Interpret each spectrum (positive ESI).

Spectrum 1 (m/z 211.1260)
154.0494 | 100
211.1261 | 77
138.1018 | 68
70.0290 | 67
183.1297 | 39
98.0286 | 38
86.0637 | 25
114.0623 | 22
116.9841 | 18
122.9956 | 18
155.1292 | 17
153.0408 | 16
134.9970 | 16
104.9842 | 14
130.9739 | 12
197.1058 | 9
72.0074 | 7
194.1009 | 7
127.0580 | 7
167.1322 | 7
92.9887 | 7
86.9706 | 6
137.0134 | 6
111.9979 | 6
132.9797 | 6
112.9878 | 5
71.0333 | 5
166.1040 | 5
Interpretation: Precursor loses CO to 183.1297. RT = 0.1 min

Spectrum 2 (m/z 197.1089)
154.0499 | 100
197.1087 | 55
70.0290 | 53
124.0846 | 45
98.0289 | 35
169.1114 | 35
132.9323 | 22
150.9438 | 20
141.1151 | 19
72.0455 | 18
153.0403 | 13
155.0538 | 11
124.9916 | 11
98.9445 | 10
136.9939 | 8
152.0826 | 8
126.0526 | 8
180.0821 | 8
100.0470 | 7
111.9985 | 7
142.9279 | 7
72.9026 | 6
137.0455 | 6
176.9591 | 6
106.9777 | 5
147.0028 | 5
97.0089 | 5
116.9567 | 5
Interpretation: Not annotated. RT = 0.2 min

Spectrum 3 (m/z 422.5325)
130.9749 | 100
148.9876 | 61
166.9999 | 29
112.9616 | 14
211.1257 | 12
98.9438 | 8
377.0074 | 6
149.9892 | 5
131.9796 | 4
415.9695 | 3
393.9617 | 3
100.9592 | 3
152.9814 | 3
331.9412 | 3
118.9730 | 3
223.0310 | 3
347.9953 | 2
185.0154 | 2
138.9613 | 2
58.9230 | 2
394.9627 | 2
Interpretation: Reads as inorganic or metal-containing ion. Estimated probability 0.80. RT = 0.2 min

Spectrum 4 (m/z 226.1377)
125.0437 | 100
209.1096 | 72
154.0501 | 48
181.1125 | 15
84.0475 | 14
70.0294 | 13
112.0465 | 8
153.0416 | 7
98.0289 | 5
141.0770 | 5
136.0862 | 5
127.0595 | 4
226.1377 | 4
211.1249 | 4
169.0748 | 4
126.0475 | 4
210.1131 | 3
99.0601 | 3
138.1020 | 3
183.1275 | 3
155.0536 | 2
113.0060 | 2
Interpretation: Precursor loses NH3 to 209.1096. RT = 0.3 min

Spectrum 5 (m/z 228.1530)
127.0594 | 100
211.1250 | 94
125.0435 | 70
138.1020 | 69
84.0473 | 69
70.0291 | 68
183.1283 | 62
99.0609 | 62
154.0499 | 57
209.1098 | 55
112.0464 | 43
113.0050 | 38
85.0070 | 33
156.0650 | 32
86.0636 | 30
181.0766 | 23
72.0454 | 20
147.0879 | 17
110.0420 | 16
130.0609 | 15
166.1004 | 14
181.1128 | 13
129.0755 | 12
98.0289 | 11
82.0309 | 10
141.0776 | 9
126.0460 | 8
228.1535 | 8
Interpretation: Precursor loses NH3 to 211.1250. RT = 0.4 min

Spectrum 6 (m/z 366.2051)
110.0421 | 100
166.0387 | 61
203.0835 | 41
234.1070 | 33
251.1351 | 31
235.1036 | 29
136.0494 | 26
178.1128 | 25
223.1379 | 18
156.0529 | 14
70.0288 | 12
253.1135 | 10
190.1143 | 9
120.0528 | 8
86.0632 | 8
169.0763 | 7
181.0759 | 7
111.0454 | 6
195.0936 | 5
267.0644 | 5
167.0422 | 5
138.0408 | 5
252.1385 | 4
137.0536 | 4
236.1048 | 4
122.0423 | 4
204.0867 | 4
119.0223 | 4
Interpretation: Fragments with one fitting formula: 70.0288 C3H4NO+. RT = 0.6 min

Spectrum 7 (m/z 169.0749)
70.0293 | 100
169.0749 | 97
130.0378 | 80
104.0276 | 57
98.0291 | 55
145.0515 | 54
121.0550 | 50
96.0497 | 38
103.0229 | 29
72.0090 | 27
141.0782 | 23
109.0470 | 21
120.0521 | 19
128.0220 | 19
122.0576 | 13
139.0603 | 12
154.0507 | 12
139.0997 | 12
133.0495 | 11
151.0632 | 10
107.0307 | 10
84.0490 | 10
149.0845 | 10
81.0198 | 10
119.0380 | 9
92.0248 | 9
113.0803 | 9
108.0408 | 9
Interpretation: Precursor loses H2O to 151.0632. RT = 0.6 min

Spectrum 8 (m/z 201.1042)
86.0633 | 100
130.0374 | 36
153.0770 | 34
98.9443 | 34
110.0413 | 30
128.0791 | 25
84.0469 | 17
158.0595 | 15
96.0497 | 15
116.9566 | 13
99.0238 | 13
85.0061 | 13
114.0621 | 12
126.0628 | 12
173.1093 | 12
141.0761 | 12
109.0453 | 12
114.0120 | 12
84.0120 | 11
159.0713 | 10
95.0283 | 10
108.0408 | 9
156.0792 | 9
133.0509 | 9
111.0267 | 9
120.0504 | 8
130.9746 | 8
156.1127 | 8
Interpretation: Precursor loses CO to 173.1093, C3H9NO2 to 110.0413. RT = 0.6 min

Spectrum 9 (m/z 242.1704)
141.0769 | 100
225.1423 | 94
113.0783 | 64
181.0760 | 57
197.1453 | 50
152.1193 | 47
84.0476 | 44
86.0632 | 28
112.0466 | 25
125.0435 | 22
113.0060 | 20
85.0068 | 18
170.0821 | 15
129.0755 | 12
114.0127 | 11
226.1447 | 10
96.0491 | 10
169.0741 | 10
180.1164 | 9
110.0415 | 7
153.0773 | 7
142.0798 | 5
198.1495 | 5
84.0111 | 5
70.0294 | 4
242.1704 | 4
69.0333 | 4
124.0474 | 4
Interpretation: Precursor loses NH3 to 225.1423. Fragments with one fitting formula: 141.0769 C5H9N4O+. RT = 0.6 min

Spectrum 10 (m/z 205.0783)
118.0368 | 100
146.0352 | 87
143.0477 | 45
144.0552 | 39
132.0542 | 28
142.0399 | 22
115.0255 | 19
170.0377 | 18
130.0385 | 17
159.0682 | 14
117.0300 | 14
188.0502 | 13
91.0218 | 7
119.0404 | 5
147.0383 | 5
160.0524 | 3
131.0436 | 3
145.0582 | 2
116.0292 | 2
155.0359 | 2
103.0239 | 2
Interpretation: Precursor loses NH3 to 188.0502. RT = 0.8 min

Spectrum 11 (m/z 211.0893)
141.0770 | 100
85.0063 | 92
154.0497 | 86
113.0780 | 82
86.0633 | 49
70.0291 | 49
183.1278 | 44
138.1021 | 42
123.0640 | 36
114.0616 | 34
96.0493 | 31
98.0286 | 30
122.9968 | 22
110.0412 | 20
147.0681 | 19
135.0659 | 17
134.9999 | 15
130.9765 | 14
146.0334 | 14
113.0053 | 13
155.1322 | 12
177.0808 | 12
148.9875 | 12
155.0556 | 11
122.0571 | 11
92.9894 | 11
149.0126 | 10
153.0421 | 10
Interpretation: Fragments with one fitting formula: 138.1021 C7H12N3+, 70.0291 C3H4NO+. RT = 0.8 min

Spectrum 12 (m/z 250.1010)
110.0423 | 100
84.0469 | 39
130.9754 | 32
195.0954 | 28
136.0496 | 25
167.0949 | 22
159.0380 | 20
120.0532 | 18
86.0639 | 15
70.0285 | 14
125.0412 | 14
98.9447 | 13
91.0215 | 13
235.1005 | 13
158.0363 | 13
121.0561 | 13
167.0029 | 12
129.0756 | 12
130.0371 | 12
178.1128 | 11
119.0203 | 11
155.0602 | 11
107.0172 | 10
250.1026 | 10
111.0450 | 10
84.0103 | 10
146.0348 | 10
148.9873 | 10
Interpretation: Precursor loses C3H9NO2 to 159.0380. Fragments with one fitting formula: 70.0285 C3H4NO+. RT = 0.8 min

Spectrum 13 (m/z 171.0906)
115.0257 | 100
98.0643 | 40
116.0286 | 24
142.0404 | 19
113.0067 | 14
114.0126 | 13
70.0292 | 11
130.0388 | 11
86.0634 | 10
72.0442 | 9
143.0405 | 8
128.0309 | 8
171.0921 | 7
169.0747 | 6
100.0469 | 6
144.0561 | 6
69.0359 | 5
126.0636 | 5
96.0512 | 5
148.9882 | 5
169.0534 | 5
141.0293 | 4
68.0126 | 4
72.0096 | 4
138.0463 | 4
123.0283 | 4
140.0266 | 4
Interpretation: Unassigned. RT = 0.9 min

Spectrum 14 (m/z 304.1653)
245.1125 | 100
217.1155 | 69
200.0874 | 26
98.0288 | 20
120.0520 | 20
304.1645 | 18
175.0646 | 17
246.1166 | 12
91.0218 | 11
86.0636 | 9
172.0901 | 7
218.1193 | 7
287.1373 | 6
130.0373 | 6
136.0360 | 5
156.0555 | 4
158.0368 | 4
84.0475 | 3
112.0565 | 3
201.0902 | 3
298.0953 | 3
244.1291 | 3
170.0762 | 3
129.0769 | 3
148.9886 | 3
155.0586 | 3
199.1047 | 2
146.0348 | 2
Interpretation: Likely magnesium adduct ion: MgC14H29O3Cl+. Estimated probability 0.91. RT = 1.1 min

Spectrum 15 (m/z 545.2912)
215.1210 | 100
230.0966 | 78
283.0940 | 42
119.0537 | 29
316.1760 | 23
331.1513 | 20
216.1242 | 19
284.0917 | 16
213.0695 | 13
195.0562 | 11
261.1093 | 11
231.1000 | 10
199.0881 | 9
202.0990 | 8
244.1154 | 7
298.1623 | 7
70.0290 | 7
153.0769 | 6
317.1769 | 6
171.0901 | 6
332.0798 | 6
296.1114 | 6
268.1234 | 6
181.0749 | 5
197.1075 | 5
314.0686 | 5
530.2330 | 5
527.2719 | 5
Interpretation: Fragments with one fitting formula: 153.0769 C6H9N4O+, 70.0290 C3H4NO+. RT = 1.4 min

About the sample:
Source given for the study: Skin microbe isolates
MS platform: impact HD
Setting: human skin isolate
Extract: SPE HLB, 100% MeOH elution
Material: culture extract of skin isolate
Medium: TSB
Title: Human Skin Microbiome Isolates
